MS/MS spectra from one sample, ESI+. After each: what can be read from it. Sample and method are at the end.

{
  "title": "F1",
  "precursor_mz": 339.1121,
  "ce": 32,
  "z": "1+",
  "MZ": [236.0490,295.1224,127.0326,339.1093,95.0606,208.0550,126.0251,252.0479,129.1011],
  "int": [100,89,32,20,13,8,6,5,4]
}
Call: Best ion formula, uncertain: C14H19N4O4S+. It comes off at 2.2 min.

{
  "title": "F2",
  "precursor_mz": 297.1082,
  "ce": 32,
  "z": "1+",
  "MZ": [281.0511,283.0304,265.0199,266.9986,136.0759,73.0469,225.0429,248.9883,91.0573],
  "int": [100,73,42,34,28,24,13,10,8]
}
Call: Reads as siloxane background ion. The spectrum may be mixed. It comes off at 2.3 min.

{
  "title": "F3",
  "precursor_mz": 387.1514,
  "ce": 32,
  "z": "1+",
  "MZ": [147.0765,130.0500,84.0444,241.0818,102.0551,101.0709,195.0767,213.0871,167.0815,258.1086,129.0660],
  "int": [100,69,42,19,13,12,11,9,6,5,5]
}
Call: Composition C15H23N4O8+; not identified further. It comes off at 2.3 min.
Structure candidates, most likely first: Glu-Glu-Gln, NC(=O)CCC(NC(=O)C(CCC(=O)O)NC(=O)C(N)CCC(=O)O)C(=O)O as [M+H-H2O]+, p=0.20; NC(=O)CCC(NC(=O)C(CCC(=O)O)NC(=O)C1CCC(=O)N1)C(=O)O as [M+H]+ (in silico), p=0.09; none of these, p=0.71

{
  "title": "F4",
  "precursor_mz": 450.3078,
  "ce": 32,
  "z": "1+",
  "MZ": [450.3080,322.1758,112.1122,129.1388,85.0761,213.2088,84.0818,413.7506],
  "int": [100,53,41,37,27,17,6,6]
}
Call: Candidate ion formulas, none certain: C23H40N5O4+ (86% of fragment height). If right, neutral C23H39N5O4, [M+H]+. Low-mass fragments fit 129.1388 C7H17N2+, 112.1122 C7H14N+, 85.0761 C4H9N2+. It comes off at 2.3 min.

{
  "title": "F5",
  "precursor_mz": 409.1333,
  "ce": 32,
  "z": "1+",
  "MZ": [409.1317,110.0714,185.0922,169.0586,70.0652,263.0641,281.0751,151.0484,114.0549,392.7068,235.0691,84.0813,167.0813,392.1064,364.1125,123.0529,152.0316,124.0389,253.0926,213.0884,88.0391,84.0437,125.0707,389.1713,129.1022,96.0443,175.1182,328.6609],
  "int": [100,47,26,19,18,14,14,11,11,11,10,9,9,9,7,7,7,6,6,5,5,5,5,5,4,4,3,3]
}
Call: Ion C15H22N4NaO8+, likely [M+Na]+ of C15H22N4O8; structure open. A better scan would help confirm this. The spectrum may be mixed. It comes off at 2.4 min.
Structure candidates for C15H22N4O8 [M+Na]+, most likely first: NC(=O)CCC(NC(=O)C(CCC(=O)O)NC(=O)C1CCC(=O)N1)C(=O)O (in silico), p=0.17; none of these, p=0.83

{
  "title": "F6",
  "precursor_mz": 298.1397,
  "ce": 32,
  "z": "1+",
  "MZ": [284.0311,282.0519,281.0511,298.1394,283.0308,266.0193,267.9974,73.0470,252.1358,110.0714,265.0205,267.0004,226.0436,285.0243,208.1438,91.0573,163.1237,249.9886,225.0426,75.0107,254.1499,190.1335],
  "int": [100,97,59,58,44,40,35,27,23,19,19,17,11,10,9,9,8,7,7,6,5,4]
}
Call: Best ion formula, uncertain: C13H20N3O5+. This ion alone may not settle the call. Some main peaks are unassigned, so the spectrum may be mixed. The spectrum may be mixed. It comes off at 2.4 min.

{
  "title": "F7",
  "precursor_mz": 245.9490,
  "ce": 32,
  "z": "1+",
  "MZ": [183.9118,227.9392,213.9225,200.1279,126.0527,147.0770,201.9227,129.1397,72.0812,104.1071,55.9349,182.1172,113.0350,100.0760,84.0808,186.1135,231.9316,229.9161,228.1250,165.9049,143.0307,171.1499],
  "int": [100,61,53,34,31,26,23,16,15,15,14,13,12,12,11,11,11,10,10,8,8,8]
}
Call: Reads as inorganic or metal-containing ion. It comes off at 2.4 min.

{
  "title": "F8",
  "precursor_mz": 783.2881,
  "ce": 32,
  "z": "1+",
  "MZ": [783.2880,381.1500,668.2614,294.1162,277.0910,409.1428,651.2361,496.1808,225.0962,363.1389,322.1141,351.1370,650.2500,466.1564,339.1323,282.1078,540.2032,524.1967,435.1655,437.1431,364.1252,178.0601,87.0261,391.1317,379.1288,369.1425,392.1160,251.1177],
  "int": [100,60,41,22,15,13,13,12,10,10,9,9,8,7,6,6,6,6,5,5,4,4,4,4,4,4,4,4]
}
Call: Ion C28H44N10NaO15+, likely [M+Na]+ of C28H44N10O15; structure open. Likely class: Polypeptides. This ion alone may not settle the call. It comes off at 2.4 min.

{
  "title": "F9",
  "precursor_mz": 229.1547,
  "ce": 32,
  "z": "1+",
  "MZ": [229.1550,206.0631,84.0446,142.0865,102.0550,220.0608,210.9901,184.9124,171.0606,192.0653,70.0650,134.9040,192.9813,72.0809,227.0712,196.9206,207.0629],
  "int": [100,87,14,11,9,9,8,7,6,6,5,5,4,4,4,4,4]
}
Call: Composition C11H21N2O3+; not identified further. A better scan would help confirm this. The spectrum may be mixed. It comes off at 2.4 min.

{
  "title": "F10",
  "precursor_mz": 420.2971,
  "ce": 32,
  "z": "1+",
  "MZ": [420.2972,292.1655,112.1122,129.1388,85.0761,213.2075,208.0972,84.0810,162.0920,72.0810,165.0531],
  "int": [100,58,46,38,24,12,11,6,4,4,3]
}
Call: Candidate ion formulas, none certain: C22H38N5O3+ (90% of fragment height). If right, neutral C22H37N5O3, [M+H]+. Under C22H38N5O3+: fragment formulas: 292.1655 C15H22N3O3+, 129.1388 C7H17N2+, 112.1122 C7H14N+. It comes off at 2.5 min.

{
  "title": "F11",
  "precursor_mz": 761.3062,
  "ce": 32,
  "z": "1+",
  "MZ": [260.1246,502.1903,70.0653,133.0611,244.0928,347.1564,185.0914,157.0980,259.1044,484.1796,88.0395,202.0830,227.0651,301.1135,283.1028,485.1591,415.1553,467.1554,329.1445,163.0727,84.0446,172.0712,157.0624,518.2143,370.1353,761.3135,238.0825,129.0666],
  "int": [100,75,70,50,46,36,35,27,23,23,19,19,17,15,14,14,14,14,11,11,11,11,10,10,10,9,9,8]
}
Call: Assigned ions: 502.1903 C18H28N7O10+, 347.1564 C13H23N4O7+, 260.1246 C10H18N3O5+, 244.0928 C9H14N3O5+, 133.0611 C4H9N2O3+, 70.0653 C4H8N+. Ion C28H45N10O15+, likely [M+H]+ of C28H44N10O15; structure open. It comes off at 2.5 min.
Structure candidates for C28H44N10O15 [M+H]+, most likely first: NC(=O)CCC(NC(=O)C(N)CC(=O)O)C(=O)NCC(=O)NC(CC(N)=O)C(=O)NC(CO)C(=O)N1CCCC1C(=O)NC(CO)C(=O)NCC(=O)O (in silico), p=0.11; none of these, p=0.89

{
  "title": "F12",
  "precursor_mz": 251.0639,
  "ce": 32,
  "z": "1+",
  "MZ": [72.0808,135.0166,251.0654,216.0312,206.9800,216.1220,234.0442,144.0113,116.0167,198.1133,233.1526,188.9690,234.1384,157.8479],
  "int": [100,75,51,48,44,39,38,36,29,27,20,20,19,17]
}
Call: Composition C9H12N2NaO5+; not identified further. A better scan would help confirm this. Some main peaks are unassigned, so the spectrum may be mixed. It comes off at 2.5 min.

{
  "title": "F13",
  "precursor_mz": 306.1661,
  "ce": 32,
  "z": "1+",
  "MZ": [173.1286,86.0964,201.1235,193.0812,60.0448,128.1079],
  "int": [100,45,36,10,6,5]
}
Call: Ion C12H24N3O6+, likely [M+H]+ of C12H23N3O6; structure open. Likely class: Polypeptides. It comes off at 2.5 min.
Structure candidates for C12H23N3O6 [M+H]+, most likely first: Ser-Leu-Ser, CC(C)CC(NC(=O)C(N)CO)C(=O)NC(CO)C(=O)O, p=0.16; Ser-Ile-Ser, CCC(C)C(NC(=O)C(N)CO)C(=O)NC(CO)C(=O)O, p=0.04; none of these, p=0.80

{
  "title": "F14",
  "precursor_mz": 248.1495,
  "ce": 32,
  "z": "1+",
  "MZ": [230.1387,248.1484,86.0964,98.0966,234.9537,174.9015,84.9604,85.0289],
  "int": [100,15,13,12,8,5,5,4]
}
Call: Peaks explained: 230.1387 C11H20NO4+, 98.0966 C6H12N+, 86.0964 C5H12N+, 85.0289 C4H5O2+. A weak lead: CAR 4:0;O, C11H21NO5, [M+H]+. It comes off at 2.5 min.

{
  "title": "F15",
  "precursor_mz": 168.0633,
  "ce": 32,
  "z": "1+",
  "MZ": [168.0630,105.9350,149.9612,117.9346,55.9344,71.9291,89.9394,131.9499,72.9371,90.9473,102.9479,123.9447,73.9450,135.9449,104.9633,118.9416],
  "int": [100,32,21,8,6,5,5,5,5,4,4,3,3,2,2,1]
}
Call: Composition C6H11NNaO3+; not identified further. This ion alone may not settle the call. It comes off at 2.5 min.

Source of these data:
Source: Homo sapiens
Instrument: Thermo Q Exactive HF-X Orbitrap
Material: seminal plasma
Clinical group: low semen quality
Birth outcome: Not-live birth
Sample: chromatography: Reversed phase; Acquity UPLC HSS T3 C18 (100 x 2.1mm, 1.8um); seminal quality: LSQ
Data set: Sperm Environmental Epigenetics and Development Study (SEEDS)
